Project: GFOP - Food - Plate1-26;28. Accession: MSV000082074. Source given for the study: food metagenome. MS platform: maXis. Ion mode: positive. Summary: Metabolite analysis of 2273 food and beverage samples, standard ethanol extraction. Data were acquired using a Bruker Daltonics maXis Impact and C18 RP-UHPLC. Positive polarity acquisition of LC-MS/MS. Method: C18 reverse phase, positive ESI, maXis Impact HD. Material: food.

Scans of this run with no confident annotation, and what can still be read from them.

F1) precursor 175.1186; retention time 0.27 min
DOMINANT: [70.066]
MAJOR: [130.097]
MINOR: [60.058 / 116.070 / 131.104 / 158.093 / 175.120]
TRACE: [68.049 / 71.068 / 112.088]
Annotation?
[M+H]+ of C6H14N4O2, probably Arginine, NC(N)=NCCCC(N)C(=O)O.

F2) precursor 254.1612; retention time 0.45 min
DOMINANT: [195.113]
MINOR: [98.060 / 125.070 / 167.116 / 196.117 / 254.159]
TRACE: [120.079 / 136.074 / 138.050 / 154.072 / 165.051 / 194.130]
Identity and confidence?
Tentatively Verpacamide A, NC(N)=NCCCC1NC(=O)C2CCCN2C1=O or a related isomer (C11H19N5O2, [M+H]+). Class: Carboxylic acids and derivatives. Estimated probability 0.68.
Structure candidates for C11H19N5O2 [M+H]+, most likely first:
- Verpacamide A, NC(N)=NCCCC1NC(=O)C2CCCN2C1=O, p=68%
- other, p=32%
Peak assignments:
- 98.060 = C5H8NO+
- 125.070 = C6H9N2O+
- 195.113 = C10H15N2O2+ (loss of CH5N3)
- 254.159 = C11H20N5O2+ (precursor)

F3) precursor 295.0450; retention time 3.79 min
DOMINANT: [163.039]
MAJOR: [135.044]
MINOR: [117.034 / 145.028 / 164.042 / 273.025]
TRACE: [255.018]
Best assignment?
Ion formula C13H11O8+; adduct and structure open. Class: Cinnamic acids and derivatives. Estimated probability 1.00.
Structure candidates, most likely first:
- caftaric acid, O=C(C=Cc1ccc(O)c(O)c1)OC(C(=O)O)C(O)C(=O)O as [M+H-H2O]+, p=30%
- O=C(O)C=C(OC(=O)C=Cc1ccc(O)c(O)c1)C(=O)O as [M+H]+ (in silico), p=8%
- other, p=62%
Peak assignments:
- 117.034 = C8H5O+
- 135.044 = C8H7O2+
- 145.028 = C9H5O2+
- 163.039 = C9H7O3+

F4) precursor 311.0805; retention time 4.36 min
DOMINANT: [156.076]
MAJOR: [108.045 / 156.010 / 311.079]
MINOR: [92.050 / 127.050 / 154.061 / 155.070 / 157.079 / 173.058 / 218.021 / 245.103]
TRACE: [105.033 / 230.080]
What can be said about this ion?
[M+H]+ of C12H14N4O4S, probably Sulfadimethoxine, COc1cc(NS(=O)(=O)c2ccc(N)cc2)nc(OC)n1. Estimated probability 0.79.
Structure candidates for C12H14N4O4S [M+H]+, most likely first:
- Sulfadimethoxine, COc1cc(NS(=O)(=O)c2ccc(N)cc2)nc(OC)n1, p=79%
- sulphamoprine, COc1cc(OC)nc(NS(=O)(=O)c2ccc(N)cc2)n1, p=9%
- Sulfadoxine, COc1ncnc(NS(=O)(=O)c2ccc(N)cc2)c1OC, p=5%
- other, p=7%
Peak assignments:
- 92.050 = C6H6N+ (piece *c1ccc(N)cc1)
- 105.033 = C7H5O+
- 108.045 = C6H6NO+
- 127.050 = C5H7N2O2+
- 154.061 = C6H8N3O2+ (piece *Nc1cc(OC)nc(OC)n1)
- 155.070 = C8H11O3+
- 156.010 = C6H6NO2S+ (piece *S(=O)(=O)c1ccc(N)cc1)
- 156.076 = C6H10N3O2+ (piece *Nc1cc(OC)nc(OC)n1)
- 245.103 = C12H13N4O2+ (loss of H2O2S)
- 311.079 = C12H15N4O4S+ (precursor)

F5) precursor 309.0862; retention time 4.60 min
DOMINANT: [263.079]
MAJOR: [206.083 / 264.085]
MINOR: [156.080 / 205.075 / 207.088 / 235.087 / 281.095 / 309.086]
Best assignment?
[M+H]+ of C17H12N2O4, probably Flazin, O=C(O)c1cc2c([nH]c3ccccc32)c(-c2ccc(CO)o2)n1. Class: Harmala alkaloids. Estimated probability 0.81.
Structure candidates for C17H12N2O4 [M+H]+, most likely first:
- Flazin, O=C(O)c1cc2c([nH]c3ccccc32)c(-c2ccc(CO)o2)n1, p=81%
- other, p=19%
Peak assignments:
- 156.080 = C11H10N+
- 205.075 = C14H9N2+
- 206.083 = C14H10N2+•
- 235.087 = C15H11N2O+ (loss of C2H2O3)
- 263.079 = C16H11N2O2+ (loss of CH2O2)
- 309.086 = C17H13N2O4+ (precursor)

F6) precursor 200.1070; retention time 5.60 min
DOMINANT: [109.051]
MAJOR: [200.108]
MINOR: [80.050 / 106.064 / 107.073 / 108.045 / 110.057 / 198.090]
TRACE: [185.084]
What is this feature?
Tentatively 3-(4-methylanilino)phenol, Cc1ccc(Nc2cccc(O)c2)cc1 or a related isomer (C13H13NO, [M+H]+). Class: Benzene and substituted derivatives. Estimated probability 0.51.
Peak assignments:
- 80.050 = C5H6N+
- 106.064 = C7H8N+ (loss of C6H6O)
- 107.073 = C7H9N+•
- 108.045 = C6H6NO+ (loss of C7H8)
- 109.051 = C6H7NO+•
- 200.108 = C13H14NO+ (precursor)

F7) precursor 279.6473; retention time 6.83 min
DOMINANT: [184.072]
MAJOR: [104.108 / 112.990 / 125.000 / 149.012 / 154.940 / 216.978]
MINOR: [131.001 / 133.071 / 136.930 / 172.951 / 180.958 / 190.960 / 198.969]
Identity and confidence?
Unassigned.

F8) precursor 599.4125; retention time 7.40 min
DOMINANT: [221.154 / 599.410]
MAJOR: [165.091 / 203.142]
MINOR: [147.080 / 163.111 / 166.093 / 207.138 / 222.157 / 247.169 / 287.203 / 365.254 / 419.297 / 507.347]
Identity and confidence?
Tentative composition C40H55O4+. Estimated probability 0.76.
Peak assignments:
- 147.080 = C10H11O+
- 163.111 = C11H15O+
- 165.091 = C10H13O2+
- 203.142 = C14H19O+
- 207.138 = C13H19O2+
- 221.154 = C14H21O2+
- 247.169 = C16H23O2+
- 507.347 = C33H47O4+ (loss of C7H8)
- 599.410 = C40H55O4+ (precursor)

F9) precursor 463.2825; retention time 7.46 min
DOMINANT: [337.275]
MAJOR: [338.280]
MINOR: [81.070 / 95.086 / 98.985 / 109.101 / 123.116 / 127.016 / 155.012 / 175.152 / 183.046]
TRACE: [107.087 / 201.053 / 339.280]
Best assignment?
Tentatively CCCCCC=CCC=CCCCCCCCC(=O)OCC(O)COP(=O)(O)OCC or a related isomer (C23H43O7P, [M+H]+). Class: Glycerophospholipids. Estimated probability 0.52.
Structure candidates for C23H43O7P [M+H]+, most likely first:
- CCCCCC=CCC=CCCCCCCCC(=O)OCC(O)COP(=O)(O)OCC, p=41%
- CCCCCC=CCC=CCCCCCCCC(=O)OC(CO)COP(=O)(O)OCC (in silico), p=5%
- other, p=54%
Peak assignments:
- 81.070 = C6H9+
- 95.086 = C7H11+
- 98.985 = H4O4P+
- 109.101 = C8H13+
- 123.116 = C9H15+
- 127.016 = C2H8O4P+
- 337.275 = C21H37O3+

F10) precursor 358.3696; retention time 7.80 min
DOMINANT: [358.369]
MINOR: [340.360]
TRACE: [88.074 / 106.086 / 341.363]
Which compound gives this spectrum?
Tentative composition C22H48NO2+. This scan alone may not settle the call. Estimated probability 0.85.
Structure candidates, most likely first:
- behenic-acid, CCCCCCCCCCCCCCCCCCCCCC(=O)O as [M+NH4]+, p=24%
- Stearyldiethanolamine, CCCCCCCCCCCCCCCCCCN(CCO)CCO as [M+H]+, p=4%
- Methyl heneicosanoate, CCCCCCCCCCCCCCCCCCCCC(=O)OC as [M+NH4]+, p=3%
- other, p=69%
Peak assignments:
- 88.074 = C4H10NO+
- 106.086 = C4H12NO2+
- 358.369 = C22H48NO2+ (precursor)

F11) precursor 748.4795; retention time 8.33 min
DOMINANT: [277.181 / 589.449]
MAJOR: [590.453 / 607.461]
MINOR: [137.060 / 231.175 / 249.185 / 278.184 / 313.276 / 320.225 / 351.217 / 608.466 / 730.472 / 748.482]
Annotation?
Tentative composition C38H71NO11P+.
Peak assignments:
- 137.060 = C8H9O2+
- 231.175 = C16H23O+
- 249.185 = C16H25O2+
- 277.181 = C17H25O3+
- 313.276 = C22H35N+•
- 351.217 = C20H31O5+
- 589.449 = C36H61O6+
- 748.482 = C38H71NO11P+ (precursor)

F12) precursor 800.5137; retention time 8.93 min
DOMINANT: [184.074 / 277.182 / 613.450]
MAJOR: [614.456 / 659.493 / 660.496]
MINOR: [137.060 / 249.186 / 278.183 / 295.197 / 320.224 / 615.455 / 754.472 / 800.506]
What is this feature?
Tentative composition C44H76NNaO8P+. This spectrum alone may not be enough to confirm it. Estimated probability 0.52.
Peak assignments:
- 137.060 = C8H9O2+
- 249.186 = C16H25O2+
- 277.182 = C20H23N+•
- 754.472 = C42H70NNaO7P+ (loss of C2H6O)

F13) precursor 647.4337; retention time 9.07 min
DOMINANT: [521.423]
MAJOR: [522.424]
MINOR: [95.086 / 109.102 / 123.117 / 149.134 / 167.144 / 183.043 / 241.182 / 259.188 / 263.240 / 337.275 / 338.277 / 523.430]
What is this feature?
C34H64O9P+; most likely C34H63O9P as [M+H]+. No structure assigned. Estimated probability 0.74.
Structure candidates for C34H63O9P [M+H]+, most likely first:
- CCCCCC=CCC=CCCCCCCCC(=O)OC(COC(=O)CCCCCCCCCCO)COP(=O)(O)OCC (in silico), p=11%
- CCCCCC=CCC=CCCCCCCCC(=O)OCC(COP(=O)(O)OCC)OC(=O)CCCCCCCCCCO (in silico), p=5%
- other, p=84%
Peak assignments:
- 95.086 = C7H11+
- 109.102 = C8H13+
- 123.117 = C9H15+
- 167.144 = C11H19O+
- 183.043 = C12H7O2+
- 259.188 = C14H27O4+
- 337.275 = C21H37O3+
- 521.423 = C32H57O5+

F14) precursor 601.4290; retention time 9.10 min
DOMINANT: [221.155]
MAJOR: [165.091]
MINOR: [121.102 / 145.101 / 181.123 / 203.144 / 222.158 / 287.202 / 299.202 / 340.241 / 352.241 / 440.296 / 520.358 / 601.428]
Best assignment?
Tentative composition C40H57O4+. Estimated probability 0.79.
Peak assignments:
- 121.102 = C9H13+
- 145.101 = C11H13+
- 165.091 = C10H13O2+
- 181.123 = C11H17O2+
- 203.144 = C14H19O+
- 221.155 = C14H21O2+
- 287.202 = C19H27O2+
- 299.202 = C20H27O2+
- 340.241 = C23H32O2+•
- 352.241 = C24H32O2+•
- 601.428 = C40H57O4+ (precursor)

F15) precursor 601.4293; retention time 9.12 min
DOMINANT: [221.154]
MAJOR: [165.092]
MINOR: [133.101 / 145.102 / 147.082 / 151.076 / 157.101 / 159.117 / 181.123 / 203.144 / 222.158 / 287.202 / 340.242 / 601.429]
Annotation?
Tentative composition C40H57O4+. Estimated probability 0.79.
Peak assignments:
- 133.101 = C10H13+
- 145.102 = C11H13+
- 151.076 = C9H11O2+
- 157.101 = C12H13+
- 159.117 = C12H15+
- 165.092 = C10H13O2+
- 181.123 = C11H17O2+
- 203.144 = C14H19O+
- 221.154 = C14H21O2+
- 287.202 = C19H27O2+
- 601.429 = C40H57O4+ (precursor)

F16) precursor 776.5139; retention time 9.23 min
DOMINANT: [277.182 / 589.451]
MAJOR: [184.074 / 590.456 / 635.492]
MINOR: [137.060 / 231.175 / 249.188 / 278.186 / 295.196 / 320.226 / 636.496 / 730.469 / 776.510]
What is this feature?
Tentative composition C40H75NO11P+. Estimated probability 0.57.
Peak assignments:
- 137.060 = C8H9O2+
- 231.175 = C16H23O+
- 277.182 = C20H23N+•
- 730.469 = C38H69NO10P+ (loss of C2H6O)
- 776.510 = C40H75NO11P+ (precursor)

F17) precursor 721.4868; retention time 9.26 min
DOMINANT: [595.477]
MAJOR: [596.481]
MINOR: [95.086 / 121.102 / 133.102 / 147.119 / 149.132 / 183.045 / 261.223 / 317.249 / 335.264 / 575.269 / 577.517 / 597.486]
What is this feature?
Low-mass fragments fit 149.132 C11H17+, 133.102 C10H13+, 121.102 C9H13+, 95.086 C7H11+.

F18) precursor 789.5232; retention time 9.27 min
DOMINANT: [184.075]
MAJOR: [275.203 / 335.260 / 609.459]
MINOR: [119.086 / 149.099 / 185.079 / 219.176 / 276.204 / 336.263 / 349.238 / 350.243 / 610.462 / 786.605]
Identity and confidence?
Mass differences fit C6H12O6 to 609.459. Low-mass fragments fit 119.086 C9H11+.

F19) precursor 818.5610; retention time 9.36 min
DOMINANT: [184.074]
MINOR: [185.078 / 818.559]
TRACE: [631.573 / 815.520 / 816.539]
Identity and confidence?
Tentative composition C43H81NO11P+. This scan alone may not settle the call. Estimated probability 0.68.

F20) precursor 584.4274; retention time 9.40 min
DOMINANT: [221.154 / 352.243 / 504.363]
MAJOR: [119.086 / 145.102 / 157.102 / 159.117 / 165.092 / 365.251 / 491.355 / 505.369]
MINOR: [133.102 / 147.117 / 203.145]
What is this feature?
Low-mass fragments fit 159.117 C12H15+, 157.102 C12H13+, 147.117 C11H15+, 145.102 C11H13+, 133.102 C10H13+, 119.086 C9H11+.

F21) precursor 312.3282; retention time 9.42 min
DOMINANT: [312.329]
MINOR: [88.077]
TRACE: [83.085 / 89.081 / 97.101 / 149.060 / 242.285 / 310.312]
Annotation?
Tentative formulas, best first: C20H42NO+ (84% of fragment height). Low-mass fragments fit 88.077 C4H10NO+.

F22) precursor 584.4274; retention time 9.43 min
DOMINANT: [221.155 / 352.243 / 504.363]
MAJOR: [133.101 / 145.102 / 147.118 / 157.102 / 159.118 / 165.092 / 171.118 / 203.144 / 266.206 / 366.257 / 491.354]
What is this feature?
Low-mass fragments fit 165.092 C10H13O2+, 159.118 C12H15+, 157.102 C12H13+, 145.102 C11H13+, 133.101 C10H13+.

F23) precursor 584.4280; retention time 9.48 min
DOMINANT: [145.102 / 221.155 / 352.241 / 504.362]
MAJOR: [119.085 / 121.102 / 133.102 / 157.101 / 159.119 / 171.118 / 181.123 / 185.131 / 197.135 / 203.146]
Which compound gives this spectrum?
Low-mass fragments fit 157.101 C12H13+, 145.102 C11H13+, 133.102 C10H13+, 121.102 C9H13+, 119.085 C9H11+.

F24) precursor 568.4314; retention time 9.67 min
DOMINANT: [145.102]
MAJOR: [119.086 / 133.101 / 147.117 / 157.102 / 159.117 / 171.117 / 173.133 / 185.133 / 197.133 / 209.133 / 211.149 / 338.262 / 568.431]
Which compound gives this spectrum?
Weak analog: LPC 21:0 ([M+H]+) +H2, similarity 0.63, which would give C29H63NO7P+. Tentative formulas, best first: C31H58N3O6+ (100% of fragment height). Low-mass fragments fit 173.133 C13H17+, 171.117 C13H15+, 159.117 C12H15+, 157.102 C12H13+, 147.117 C11H15+, 145.102 C11H13+, 133.101 C10H13+, 119.086 C9H11+.

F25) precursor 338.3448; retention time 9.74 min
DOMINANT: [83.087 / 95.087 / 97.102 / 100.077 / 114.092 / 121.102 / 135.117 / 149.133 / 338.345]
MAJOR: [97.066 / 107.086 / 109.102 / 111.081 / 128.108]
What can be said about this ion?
Low-mass fragments fit 135.117 C10H15+, 128.108 C7H14NO+, 121.102 C9H13+, 114.092 C6H12NO+, 111.081 C7H11O+, 109.102 C8H13+, 107.086 C8H11+, 100.077 C5H10NO+, 97.066 C6H9O+.

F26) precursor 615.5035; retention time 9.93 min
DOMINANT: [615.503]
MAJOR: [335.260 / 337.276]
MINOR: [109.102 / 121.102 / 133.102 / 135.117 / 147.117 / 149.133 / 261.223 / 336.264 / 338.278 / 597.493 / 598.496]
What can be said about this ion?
Ion formula C39H67O5+; adduct and structure open. Class: Glycerolipids. Estimated probability 0.99.
Peak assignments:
- 109.102 = C8H13+
- 121.102 = C9H13+
- 133.102 = C10H13+
- 135.117 = C10H15+
- 147.117 = C11H15+
- 149.133 = C11H17+
- 261.223 = C18H29O+
- 335.260 = C21H35O3+
- 615.503 = C39H67O5+ (precursor)

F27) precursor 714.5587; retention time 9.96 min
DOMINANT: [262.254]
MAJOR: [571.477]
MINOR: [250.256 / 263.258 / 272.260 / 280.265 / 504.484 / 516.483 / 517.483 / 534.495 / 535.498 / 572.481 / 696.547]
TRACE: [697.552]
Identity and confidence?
A weak lead: HexCer 34:2;O3, C40H75NO9, [M+H]+. Estimated probability 0.57.
Peak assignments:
- 262.254 = C18H32N+
- 272.260 = C16H34NO2+
- 280.265 = C18H34NO+
- 517.483 = C31H65O5+

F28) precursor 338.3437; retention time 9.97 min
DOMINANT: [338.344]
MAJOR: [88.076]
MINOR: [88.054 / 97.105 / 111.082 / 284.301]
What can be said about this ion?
Tentative formulas, best first: C22H44NO+ (39% of fragment height). Low-mass fragments fit 88.076 C4H10NO+.

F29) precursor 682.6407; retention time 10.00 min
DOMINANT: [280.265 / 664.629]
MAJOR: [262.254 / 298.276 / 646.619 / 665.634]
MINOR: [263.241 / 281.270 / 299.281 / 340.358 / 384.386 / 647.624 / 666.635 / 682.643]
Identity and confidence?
Mass differences fit H2O to 664.629, 2 H2O to 646.619.
